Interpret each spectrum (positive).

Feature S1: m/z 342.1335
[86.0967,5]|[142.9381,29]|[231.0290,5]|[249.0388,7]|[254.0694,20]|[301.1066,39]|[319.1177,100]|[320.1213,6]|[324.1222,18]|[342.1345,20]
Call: Losses from the precursor: H2O to 324.1222. By mass alone: 86.0967 C5H12N+. No confident formula. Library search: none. RT 4.0 min.

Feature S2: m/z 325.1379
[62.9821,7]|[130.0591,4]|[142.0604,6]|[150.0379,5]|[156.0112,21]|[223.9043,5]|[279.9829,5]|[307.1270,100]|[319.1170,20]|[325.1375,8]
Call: Losses from the precursor: H2O to 307.1270. By mass alone: 142.0604 C5H8N3O2+. No confident formula. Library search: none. RT 4.1 min.

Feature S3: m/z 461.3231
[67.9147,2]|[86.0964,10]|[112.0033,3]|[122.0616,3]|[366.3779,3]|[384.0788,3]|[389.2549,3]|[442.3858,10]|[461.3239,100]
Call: By mass alone: 112.0033 C4H2NO3+, 86.0964 C5H12N+. Often a marker: 86.0964 (leucine or isoleucine immonium); isomers are possible. No confident formula. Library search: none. RT 4.3 min.

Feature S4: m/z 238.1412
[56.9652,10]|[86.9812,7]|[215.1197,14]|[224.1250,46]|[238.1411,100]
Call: Ion C11H21NNaO3+, likely [M+Na]+ of C11H21NO3; structure open. Estimated probability 0.77. RT 4.5 min.
Ranked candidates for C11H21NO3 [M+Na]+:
- 0.32 Ethyl 3-(N-butylacetamido)propionate, CCCCN(CCC(=O)OCC)C(C)=O
- 0.07 Ala-C8:0, CCCCCCCC(=O)NC(C)C(=O)O
- 0.07 Hexaminolevulinate, CCCCCCOC(=O)CCC(=O)CN
- 0.54 none of these

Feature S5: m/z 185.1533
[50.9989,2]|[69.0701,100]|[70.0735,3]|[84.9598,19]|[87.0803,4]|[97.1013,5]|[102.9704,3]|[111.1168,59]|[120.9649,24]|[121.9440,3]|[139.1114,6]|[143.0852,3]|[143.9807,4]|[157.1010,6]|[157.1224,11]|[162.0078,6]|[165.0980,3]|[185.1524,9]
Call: Losses from the precursor: C2H4 to 157.1224. Best ion formula, uncertain: C11H21O2+. The call may need more than this one scan. Estimated probability 0.60. RT 5.4 min.

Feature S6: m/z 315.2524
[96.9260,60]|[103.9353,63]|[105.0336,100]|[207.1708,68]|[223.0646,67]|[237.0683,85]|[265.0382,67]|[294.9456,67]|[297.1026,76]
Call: Ion C18H35O4+, likely [M+H]+ of C18H34O4; structure open. RT 6.6 min.

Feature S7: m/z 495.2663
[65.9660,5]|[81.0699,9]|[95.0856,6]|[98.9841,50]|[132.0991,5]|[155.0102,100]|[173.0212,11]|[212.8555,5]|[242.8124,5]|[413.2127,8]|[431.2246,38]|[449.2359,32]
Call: By mass alone: 95.0856 C7H11+, 81.0699 C6H9+. No confident formula. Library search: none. RT 6.8 min.

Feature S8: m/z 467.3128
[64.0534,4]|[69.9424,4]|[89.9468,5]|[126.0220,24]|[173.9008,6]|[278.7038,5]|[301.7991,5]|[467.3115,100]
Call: Best ion formula, uncertain: C28H44NaO4+. This ion alone may not settle the call. RT 6.9 min.

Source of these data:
Organism: Rattus norvegicus
Mass spectrometer: Q Exactive
Study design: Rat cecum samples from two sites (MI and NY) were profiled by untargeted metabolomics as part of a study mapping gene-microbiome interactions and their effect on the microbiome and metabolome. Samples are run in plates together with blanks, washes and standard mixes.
Run details: material: cecum; method: C18 reverse phase, positive mode, Q Exactive; extract: 50% MeOH; setting: site NY
Title: CMI - SEED - Cecum Metabolomics
Tags: rat, cecum, SEED, CMI
